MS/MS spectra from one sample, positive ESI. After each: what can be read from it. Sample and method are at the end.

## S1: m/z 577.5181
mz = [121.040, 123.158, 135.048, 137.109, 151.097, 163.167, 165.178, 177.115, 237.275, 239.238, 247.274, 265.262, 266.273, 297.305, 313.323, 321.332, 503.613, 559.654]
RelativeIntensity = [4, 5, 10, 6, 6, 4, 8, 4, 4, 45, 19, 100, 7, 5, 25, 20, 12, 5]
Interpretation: Ion formula C37H69O4+; adduct and structure open. This scan alone may not settle the call. Elutes at 72.5 min.

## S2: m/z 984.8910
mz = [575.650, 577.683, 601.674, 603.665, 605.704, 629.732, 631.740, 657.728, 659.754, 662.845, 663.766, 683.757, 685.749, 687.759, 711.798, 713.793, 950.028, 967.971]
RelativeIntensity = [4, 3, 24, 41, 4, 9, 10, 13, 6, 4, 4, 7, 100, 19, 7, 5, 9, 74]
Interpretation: Ion formula C63H118NO6+; adduct and structure open. This scan alone may not settle the call. Elutes at 72.6 min.

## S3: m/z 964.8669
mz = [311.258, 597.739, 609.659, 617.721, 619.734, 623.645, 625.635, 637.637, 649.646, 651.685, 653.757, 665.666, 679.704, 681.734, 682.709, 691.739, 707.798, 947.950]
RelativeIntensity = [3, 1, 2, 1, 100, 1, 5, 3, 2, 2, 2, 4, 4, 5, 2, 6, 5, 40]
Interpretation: Best ion formula, uncertain: C63H114NO5+. This scan alone may not settle the call. Elutes at 72.6 min.

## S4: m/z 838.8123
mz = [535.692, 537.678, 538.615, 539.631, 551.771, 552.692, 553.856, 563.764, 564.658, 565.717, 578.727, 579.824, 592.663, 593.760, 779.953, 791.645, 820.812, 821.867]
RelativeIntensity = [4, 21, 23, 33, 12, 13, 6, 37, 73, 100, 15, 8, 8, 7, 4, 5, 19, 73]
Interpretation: Best ion formula, uncertain: C53H106NO5+. What was isolated is the M+2 isotope of that ion. Elutes at 72.3 min.

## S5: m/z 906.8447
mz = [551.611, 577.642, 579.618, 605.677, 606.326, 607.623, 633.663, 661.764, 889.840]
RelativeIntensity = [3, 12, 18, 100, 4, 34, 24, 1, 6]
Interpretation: Best ion formula, uncertain: C57H112NO6+. This scan alone may not settle the call. Elutes at 72.4 min.

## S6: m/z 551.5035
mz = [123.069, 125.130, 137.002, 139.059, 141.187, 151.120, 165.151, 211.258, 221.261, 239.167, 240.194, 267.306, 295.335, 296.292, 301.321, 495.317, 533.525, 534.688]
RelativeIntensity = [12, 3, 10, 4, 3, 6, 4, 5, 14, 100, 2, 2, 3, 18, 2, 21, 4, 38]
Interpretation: Ion formula C35H67O4+; adduct and structure open. This scan alone may not settle the call. Elutes at 72.1 min.

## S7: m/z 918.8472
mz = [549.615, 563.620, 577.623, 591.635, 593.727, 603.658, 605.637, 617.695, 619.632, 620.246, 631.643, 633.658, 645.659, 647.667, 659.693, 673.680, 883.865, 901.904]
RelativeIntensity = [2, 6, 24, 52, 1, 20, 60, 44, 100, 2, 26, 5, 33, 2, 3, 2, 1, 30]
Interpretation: Best ion formula, uncertain: C58H112NO6+. Elutes at 72.1 min.

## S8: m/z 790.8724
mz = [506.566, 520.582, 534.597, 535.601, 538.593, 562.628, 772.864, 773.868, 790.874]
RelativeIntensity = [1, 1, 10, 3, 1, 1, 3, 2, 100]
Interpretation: [M+H]+ of C54H111NO; a weak lead is N,N-dioctadecyloctadecan-1-amine oxide, CCCCCCCCCCCCCCCCCC[N+]([O-])(CCCCCCCCCCCCCCCCCC)CCCCCCCCCCCCCCCCCC or something close to it. Confidence 0.60. Elutes at 72.6 min.
Ranked candidates for C54H111NO [M+H]+: N,N-dioctadecyloctadecan-1-amine oxide, CCCCCCCCCCCCCCCCCC[N+]([O-])(CCCCCCCCCCCCCCCCCC)CCCCCCCCCCCCCCCCCC 60% | not listed 40%
Peak assignments: 506.566 C35H72N+ | 520.582 C36H74N+ | 534.597 C37H76N+ | 538.593 C36H76NO+ | 562.628 C39H80N+ | 772.864 C54H110N+ | 790.874 precursor

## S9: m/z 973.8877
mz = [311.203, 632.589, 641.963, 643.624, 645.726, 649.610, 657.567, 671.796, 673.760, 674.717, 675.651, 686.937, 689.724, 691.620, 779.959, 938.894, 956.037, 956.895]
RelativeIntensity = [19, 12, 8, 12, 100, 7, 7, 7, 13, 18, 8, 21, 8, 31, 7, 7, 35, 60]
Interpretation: Best ion formula, uncertain: C61H117N2O6+. Another ion of the same compound would help confirm this. Confidence 0.66. Elutes at 72.6 min.
Peak assignments: 643.624 C40H83O5+ | 645.726 C46H93+ | 649.610 C42H81O4+ | 673.760 C48H97+ | 674.717 C46H92NO+ | 691.620 C44H83O5+

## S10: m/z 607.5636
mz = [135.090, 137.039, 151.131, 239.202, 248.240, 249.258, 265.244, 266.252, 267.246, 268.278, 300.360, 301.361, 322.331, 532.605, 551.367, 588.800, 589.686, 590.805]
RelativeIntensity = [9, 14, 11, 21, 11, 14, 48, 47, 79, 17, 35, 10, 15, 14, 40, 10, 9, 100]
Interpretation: Best ion formula, uncertain: C39H75O4+. This scan alone may not settle the call. Elutes at 72.6 min.

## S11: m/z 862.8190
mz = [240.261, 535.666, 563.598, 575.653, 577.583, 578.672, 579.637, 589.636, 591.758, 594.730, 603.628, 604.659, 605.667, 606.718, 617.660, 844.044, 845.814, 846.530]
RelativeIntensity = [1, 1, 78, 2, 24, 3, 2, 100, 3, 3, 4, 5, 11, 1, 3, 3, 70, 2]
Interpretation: Best ion formula, uncertain: C55H108NO5+. This scan alone may not settle the call. Elutes at 72.2 min.

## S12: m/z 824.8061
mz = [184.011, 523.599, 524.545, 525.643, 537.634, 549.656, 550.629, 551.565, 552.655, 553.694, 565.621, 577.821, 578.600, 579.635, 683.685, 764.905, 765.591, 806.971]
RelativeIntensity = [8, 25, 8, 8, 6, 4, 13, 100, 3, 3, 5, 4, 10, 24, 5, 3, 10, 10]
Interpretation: Best ion formula, uncertain: C52H106NO5+. Confidence 0.67. Elutes at 72.7 min.
Peak assignments: 550.629 C38H80N+

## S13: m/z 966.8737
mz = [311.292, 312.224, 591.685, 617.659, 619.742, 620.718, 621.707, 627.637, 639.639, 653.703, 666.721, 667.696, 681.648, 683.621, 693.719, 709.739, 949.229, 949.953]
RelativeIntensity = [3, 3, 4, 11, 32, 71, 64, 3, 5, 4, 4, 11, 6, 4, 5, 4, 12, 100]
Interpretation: Best ion formula, uncertain: C63H114NO5+. What was isolated is the M+2 isotope of that ion. Elutes at 72.7 min.

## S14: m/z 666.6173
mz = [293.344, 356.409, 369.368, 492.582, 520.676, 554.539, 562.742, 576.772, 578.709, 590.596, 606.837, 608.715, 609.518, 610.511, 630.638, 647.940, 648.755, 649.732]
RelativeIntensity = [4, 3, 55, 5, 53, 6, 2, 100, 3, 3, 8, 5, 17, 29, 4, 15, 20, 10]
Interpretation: Likely inorganic or metal-containing ion. Confidence 0.65. Elutes at 72.7 min.

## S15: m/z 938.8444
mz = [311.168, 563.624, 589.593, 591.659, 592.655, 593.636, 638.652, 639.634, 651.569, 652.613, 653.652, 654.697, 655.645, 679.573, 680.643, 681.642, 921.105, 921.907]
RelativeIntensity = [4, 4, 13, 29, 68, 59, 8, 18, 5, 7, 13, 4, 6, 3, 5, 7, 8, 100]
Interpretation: Best ion formula, uncertain: C61H110NO5+. What was isolated is the M+2 isotope of that ion. Elutes at 72.1 min.

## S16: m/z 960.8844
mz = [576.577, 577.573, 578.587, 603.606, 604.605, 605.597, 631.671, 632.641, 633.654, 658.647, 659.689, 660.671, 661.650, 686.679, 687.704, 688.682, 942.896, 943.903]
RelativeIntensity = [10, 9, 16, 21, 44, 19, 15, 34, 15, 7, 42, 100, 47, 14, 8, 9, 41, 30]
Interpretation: Best ion formula, uncertain: C61H116NO6+. What was isolated is the M+2 isotope of that ion. Elutes at 72.5 min.

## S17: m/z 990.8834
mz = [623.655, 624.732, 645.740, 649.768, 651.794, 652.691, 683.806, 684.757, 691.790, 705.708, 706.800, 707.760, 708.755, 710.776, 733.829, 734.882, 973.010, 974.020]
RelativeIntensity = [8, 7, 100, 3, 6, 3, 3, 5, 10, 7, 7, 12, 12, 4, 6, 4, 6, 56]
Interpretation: Best ion formula, uncertain: C65H116NO5+. This scan alone may not settle the call. Elutes at 72.7 min.

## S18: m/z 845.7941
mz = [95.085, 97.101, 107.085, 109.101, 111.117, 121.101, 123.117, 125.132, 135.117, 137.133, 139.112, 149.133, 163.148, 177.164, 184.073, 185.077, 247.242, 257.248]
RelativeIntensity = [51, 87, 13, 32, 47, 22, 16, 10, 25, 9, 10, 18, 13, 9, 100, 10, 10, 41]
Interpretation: By mass alone: 163.148 C12H19+, 149.133 C11H17+, 139.112 C9H15O+, 137.133 C10H17+, 135.117 C10H15+, 125.132 C9H17+, 123.117 C9H15+, 121.101 C9H13+, 111.117 C8H15+, 109.101 C8H13+, 107.085 C8H11+, 97.101 C7H13+, 95.085 C7H11+. Elutes at 72.3 min.

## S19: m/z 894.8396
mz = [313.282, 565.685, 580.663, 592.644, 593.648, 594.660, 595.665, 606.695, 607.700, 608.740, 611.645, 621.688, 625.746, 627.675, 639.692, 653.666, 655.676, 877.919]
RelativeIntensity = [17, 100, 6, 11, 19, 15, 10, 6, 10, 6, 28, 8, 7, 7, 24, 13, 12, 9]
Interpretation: Best ion formula, uncertain: C56H110NO6+. What was isolated is the M+2 isotope of that ion. Elutes at 72.3 min.

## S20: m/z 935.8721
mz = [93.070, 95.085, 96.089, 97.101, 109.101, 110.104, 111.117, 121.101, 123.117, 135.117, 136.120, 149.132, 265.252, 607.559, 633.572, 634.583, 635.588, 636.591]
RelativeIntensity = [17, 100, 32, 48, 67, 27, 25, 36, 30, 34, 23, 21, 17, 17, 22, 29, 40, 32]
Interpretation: Best ion formula, uncertain: C58H115N2O6+. Another ion of the same compound would help confirm this. Confidence 0.61. Elutes at 72.5 min.
Peak assignments: 93.070 C7H9+ | 95.085 C7H11+ | 97.101 C7H13+ | 109.101 C8H13+ | 111.117 C8H15+ | 121.101 C9H13+ | 123.117 C9H15+ | 135.117 C10H15+ | 149.132 C11H17+ | 265.252 C18H33O+ | 636.591 C40H78NO4+

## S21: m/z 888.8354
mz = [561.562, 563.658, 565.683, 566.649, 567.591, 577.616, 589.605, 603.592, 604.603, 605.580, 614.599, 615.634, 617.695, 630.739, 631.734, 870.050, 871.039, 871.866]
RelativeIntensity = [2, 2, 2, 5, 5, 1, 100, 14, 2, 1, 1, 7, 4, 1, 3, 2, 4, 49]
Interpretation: Best ion formula, uncertain: C57H110NO5+. This scan alone may not settle the call. Elutes at 72.3 min.

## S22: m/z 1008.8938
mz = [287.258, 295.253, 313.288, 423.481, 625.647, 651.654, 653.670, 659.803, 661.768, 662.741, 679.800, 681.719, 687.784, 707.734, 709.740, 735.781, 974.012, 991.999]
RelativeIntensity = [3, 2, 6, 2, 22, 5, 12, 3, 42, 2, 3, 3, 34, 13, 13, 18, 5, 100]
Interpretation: Best ion formula, uncertain: C65H118NO6+. Elutes at 72.4 min.

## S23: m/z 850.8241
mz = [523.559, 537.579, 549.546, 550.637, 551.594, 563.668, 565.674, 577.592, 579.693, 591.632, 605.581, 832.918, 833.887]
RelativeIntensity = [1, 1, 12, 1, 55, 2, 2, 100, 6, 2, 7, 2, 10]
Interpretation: Best ion formula, uncertain: C54H108NO5+. This scan alone may not settle the call. Confidence 0.81. Elutes at 72.6 min.
Peak assignments: 577.592 C39H77O2+

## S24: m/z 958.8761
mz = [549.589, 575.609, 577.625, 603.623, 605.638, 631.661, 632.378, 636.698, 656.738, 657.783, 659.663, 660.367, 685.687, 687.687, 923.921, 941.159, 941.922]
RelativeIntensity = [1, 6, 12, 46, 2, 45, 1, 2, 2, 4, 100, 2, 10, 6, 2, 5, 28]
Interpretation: Best ion formula, uncertain: C61H116NO6+. This scan alone may not settle the call. Elutes at 72.4 min.

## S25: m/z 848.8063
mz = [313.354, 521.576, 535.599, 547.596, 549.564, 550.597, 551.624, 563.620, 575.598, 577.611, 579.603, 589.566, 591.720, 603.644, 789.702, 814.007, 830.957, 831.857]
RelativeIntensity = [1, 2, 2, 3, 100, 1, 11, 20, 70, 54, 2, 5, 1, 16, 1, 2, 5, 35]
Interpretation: Best ion formula, uncertain: C54H106NO5+. This scan alone may not settle the call. Elutes at 72.0 min.

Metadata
Source: Homo sapiens
Acquired on: LTQ Orbitrap Velos
Method: lipidomics, positive mode
Time: 0 hours
Treatment: MERS-CoV delta16 mutant infection
Material: Calu-3 2B4 cells
Dataset: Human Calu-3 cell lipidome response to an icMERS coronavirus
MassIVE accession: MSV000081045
